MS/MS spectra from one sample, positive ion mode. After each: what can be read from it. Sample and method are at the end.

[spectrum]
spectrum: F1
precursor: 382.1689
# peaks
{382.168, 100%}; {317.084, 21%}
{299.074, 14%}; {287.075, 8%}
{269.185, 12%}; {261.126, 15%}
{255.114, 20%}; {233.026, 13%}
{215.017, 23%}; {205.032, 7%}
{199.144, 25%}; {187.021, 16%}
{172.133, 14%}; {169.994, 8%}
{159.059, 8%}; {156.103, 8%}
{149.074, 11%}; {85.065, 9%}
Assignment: Fragments with one fitting formula: 172.133 C9H18NO2+, 85.065 C5H9O+. No confident formula. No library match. Retention time: 6.3 min.

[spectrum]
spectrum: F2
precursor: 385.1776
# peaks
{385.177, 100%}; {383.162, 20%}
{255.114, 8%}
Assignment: Tentative composition C21H25N2O5+. A better scan would help confirm this. Retention time: 6.1 min.

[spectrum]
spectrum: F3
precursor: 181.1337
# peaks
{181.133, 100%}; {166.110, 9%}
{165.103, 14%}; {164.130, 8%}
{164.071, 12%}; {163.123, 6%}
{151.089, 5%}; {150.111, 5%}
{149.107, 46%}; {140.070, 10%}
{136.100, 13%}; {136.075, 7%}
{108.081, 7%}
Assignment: C10H17N2O+; most likely C10H16N2O as [M+H]+. No structure assigned. Confidence 0.88. Retention time: 6.3 min.
Peaks:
  108.081 C7H10N+ (C3H7NO lost)
  136.075 C8H10NO+ (C2H7N lost)
  136.100 C8H12N2+•
  149.107 C9H13N2+ (CH4O lost)
  163.123 C10H15N2+ (H2O lost)
  164.130 C10H16N2+•
  165.103 C9H13N2O+ (CH4 lost)
  166.110 C9H14N2O+•
  181.133 precursor
Structure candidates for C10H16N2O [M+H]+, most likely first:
  36% 1-oxido-2,5-di(propan-2-yl)pyrazin-1-ium, CC(C)c1c[n+]([O-])c(C(C)C)cn1
  64% none of these

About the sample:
Species: Burkholderia
Acquired on: impact
Strain: Burkholderia cenocepacia K56-2
Genotype: wild type
Extract: ethyl acetate
Medium: LB
Dataset: Burkholderia trimethoprim LB
Repository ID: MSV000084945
